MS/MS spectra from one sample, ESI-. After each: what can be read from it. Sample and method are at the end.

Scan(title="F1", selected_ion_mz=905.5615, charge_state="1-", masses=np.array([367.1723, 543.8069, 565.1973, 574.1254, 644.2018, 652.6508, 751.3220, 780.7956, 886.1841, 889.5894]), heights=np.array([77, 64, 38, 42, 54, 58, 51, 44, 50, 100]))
Tentative composition C42H87N2O14P2-. Another ion of the same compound would help confirm this. Some main peaks are unassigned, so the spectrum may be mixed. It comes off at 83.5 min. CE 35.

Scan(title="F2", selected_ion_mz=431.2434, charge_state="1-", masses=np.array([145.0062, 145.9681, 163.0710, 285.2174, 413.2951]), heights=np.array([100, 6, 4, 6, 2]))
Tentative composition C25H35O6-. A better scan would help confirm this. Some main peaks are unassigned, so the spectrum may be mixed. It comes off at 83.4 min. CE 35.

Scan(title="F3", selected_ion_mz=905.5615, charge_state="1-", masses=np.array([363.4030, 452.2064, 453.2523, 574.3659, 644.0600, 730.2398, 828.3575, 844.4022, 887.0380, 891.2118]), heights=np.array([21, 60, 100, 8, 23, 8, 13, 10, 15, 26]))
A weak lead: LPE 16:0, C21H44NO7P, [2M-H]-. Another ion of the same compound would help confirm this. It comes off at 83.6 min. CE 35.
Peaks: 574.3659 C26H58NO8P2-

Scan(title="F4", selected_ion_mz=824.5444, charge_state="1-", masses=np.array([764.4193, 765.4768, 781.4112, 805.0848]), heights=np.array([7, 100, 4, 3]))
Tentative composition C45H79NO10P-. It comes off at 83.7 min. CE 35.

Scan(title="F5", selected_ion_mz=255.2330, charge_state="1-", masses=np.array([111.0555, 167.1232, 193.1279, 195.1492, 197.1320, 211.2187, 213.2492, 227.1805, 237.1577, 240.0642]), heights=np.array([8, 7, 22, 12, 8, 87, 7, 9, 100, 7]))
Tentative composition C16H31O2-. Some main peaks are unassigned, so the spectrum may be mixed. It comes off at 83.4 min. CE 35.

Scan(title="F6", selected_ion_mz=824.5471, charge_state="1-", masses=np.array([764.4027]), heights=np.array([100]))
Tentative composition C45H79NO10P-. A better scan would help confirm this. Some main peaks are unassigned, so the spectrum may be mixed. It comes off at 83.4 min. CE 35.

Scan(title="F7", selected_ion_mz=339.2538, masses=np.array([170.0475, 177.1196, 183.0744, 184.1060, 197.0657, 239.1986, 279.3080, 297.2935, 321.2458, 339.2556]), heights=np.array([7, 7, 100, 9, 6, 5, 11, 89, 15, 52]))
Tentative composition C20H35O4-. A better scan would help confirm this. Some main peaks are unassigned, so the spectrum may be mixed. The spectrum may be mixed. It comes off at 83.6 min. CE 35.

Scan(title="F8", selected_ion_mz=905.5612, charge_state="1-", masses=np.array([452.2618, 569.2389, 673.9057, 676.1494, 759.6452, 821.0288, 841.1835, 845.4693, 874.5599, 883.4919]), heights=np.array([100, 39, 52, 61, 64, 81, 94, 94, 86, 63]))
Tentative composition C42H87N2O14P2-. Another ion of the same compound would help confirm this. Some main peaks are unassigned, so the spectrum may be mixed. It comes off at 83.5 min. CE 35.

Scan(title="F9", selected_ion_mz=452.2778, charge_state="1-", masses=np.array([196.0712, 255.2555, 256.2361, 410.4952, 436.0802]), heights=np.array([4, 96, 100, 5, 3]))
Tentative composition C21H43NO7P-. A better scan would help confirm this. It comes off at 83.5 min. CE 35.

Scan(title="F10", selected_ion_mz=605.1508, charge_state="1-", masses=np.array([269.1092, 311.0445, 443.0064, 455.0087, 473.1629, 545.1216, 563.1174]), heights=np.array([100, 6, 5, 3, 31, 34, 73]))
Tentative composition C28H29O15-. A better scan would help confirm this. Some main peaks are unassigned, so the spectrum may be mixed. It comes off at 83.5 min. CE 35.

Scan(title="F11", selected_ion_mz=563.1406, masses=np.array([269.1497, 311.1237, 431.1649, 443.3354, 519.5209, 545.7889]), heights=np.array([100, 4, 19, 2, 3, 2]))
The ion is C26H27O14-. A better scan would help confirm this. Some main peaks are unassigned, so the spectrum may be mixed. The spectrum may be mixed. It comes off at 83.8 min. CE 35.

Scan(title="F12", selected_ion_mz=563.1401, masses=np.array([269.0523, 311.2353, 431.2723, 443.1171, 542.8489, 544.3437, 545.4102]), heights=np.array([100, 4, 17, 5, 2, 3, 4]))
Tentative composition C26H27O14-. The spectrum may be mixed. It comes off at 83.8 min. CE 35.
Peaks: 269.0523 C8H13O10-

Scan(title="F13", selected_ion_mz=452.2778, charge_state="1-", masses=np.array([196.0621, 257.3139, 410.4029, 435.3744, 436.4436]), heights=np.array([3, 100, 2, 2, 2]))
Tentative composition C21H43NO7P-. A better scan would help confirm this. Some main peaks are unassigned, so the spectrum may be mixed. It comes off at 83.5 min. CE 35.

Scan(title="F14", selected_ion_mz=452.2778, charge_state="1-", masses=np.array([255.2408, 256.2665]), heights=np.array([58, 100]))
Tentative composition C21H43NO7P-. A better scan would help confirm this. It comes off at 83.4 min. CE 35.

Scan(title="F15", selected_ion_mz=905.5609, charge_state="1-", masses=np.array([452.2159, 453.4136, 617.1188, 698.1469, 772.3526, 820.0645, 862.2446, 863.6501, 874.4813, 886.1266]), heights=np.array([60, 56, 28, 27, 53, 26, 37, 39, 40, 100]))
Tentative composition C42H87N2O14P2-. Another ion of the same compound would help confirm this. Some main peaks are unassigned, so the spectrum may be mixed. It comes off at 83.6 min. CE 35.

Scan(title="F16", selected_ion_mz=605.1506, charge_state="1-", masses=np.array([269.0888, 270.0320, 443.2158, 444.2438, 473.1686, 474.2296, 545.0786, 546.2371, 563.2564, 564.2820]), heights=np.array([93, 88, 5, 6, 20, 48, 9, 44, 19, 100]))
Tentative composition C28H29O15-. A better scan would help confirm this. Some main peaks are unassigned, so the spectrum may be mixed. It comes off at 84.0 min. CE 35.

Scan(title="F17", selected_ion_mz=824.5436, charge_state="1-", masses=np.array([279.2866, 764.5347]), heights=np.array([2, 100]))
The ion is C45H79NO10P-. It comes off at 84.0 min. CE 35.

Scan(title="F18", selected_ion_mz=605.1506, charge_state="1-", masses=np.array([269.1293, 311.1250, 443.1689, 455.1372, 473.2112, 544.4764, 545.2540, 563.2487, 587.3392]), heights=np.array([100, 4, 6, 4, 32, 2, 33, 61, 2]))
Tentative composition C28H29O15-. A better scan would help confirm this. Some main peaks are unassigned, so the spectrum may be mixed. It comes off at 83.5 min. CE 35.

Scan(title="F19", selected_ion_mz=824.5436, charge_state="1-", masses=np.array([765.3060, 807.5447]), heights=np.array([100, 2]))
Tentative composition C45H79NO10P-. Some main peaks are unassigned, so the spectrum may be mixed. It comes off at 83.8 min. CE 35.

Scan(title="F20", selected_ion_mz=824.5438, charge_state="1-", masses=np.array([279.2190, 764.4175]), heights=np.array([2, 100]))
Tentative composition C45H79NO10P-. Some main peaks are unassigned, so the spectrum may be mixed. It comes off at 83.9 min. CE 35.

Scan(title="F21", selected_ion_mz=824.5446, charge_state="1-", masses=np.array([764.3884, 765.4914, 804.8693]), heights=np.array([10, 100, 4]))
Tentative composition C45H79NO10P-. It comes off at 83.7 min. CE 35.

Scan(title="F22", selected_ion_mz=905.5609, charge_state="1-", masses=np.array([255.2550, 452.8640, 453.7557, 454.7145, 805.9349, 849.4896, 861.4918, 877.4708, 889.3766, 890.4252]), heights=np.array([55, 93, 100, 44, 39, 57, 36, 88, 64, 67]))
Tentative composition C42H87N2O14P2-. Another ion of the same compound would help confirm this. Some main peaks are unassigned, so the spectrum may be mixed. It comes off at 83.7 min. CE 35.

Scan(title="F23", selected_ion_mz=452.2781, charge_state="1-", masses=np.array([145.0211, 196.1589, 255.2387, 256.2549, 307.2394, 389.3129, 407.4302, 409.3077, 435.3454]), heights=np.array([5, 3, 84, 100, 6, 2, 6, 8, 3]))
Tentative composition C21H43NO7P-. It comes off at 83.9 min. CE 35.

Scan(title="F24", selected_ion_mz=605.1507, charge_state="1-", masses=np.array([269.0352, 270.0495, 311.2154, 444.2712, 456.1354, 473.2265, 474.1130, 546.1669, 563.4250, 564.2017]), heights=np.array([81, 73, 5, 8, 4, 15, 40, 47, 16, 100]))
Tentative composition C28H29O15-. A better scan would help confirm this. Some main peaks are unassigned, so the spectrum may be mixed. It comes off at 84.0 min. CE 35.

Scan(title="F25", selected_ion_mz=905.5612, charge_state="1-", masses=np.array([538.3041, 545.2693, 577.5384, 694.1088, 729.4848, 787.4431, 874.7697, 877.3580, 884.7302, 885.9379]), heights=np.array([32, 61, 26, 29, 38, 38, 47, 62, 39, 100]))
Tentative composition C42H87N2O14P2-. Another ion of the same compound would help confirm this. Some main peaks are unassigned, so the spectrum may be mixed. It comes off at 83.5 min. CE 35.

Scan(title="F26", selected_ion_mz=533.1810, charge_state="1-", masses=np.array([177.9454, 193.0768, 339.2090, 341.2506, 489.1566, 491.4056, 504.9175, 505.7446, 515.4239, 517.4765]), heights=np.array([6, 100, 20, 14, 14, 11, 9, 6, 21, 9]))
Candidate ion formulas, none certain: C22H33N2O11S- (score 0.15, explains 45%). It comes off at 83.7 min. CE 35.

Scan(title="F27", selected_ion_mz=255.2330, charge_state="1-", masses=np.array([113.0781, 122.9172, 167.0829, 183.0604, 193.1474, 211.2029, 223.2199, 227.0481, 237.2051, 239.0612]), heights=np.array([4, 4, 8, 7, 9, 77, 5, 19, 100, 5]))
Tentative composition C16H31O2-. Some main peaks are unassigned, so the spectrum may be mixed. It comes off at 83.4 min. CE 35.

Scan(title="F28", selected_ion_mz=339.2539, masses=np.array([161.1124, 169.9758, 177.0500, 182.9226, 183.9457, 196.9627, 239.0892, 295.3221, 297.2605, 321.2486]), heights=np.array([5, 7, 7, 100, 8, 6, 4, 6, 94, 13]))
Tentative composition C20H35O4-. A better scan would help confirm this. Some main peaks are unassigned, so the spectrum may be mixed. It comes off at 83.5 min. CE 35.

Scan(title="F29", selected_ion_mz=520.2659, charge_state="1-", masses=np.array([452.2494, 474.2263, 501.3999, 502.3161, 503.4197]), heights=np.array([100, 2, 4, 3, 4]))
Tentative composition C22H44NNaO9P-. Another ion of the same compound would help confirm this. It comes off at 83.6 min. CE 35.

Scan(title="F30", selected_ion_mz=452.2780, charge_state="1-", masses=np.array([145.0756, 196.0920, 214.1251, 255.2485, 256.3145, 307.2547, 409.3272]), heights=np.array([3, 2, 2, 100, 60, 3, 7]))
Tentative composition C21H43NO7P-. A better scan would help confirm this. Some main peaks are unassigned, so the spectrum may be mixed. It comes off at 83.3 min. CE 35.

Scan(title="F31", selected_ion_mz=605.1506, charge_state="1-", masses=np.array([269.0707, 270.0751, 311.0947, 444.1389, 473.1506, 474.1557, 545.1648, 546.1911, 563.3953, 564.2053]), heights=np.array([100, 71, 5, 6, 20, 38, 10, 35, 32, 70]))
Tentative composition C28H29O15-. A better scan would help confirm this. Some main peaks are unassigned, so the spectrum may be mixed. It comes off at 84.1 min. CE 35.

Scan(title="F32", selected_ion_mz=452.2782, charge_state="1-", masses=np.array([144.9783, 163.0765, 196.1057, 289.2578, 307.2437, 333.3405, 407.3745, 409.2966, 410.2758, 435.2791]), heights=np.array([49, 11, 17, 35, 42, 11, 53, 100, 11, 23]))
Tentative composition C21H43NO7P-. A better scan would help confirm this. Some main peaks are unassigned, so the spectrum may be mixed. It comes off at 84.0 min. CE 35.

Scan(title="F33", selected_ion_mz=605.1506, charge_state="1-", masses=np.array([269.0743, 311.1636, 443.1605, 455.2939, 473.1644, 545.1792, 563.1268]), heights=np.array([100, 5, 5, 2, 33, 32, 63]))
Tentative composition C28H29O15-. A better scan would help confirm this. Some main peaks are unassigned, so the spectrum may be mixed. It comes off at 84.0 min. CE 35.

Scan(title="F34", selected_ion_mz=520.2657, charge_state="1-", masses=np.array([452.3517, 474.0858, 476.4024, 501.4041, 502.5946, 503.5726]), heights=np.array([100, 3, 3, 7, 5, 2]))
Tentative composition C22H44NNaO9P-. Another ion of the same compound would help confirm this. Some main peaks are unassigned, so the spectrum may be mixed. It comes off at 83.6 min. CE 35.

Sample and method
Listed for the study as a whole: Petroselinum crispum, blank sample
Mass spectrometer: LTQ-FT (Thermo Fisher Scientific)
Sample metadata: tissue: shoot; organism: Petroselinum crispum; treatment: greenhouse grown
Dataset: LC-MS analysis of parsley
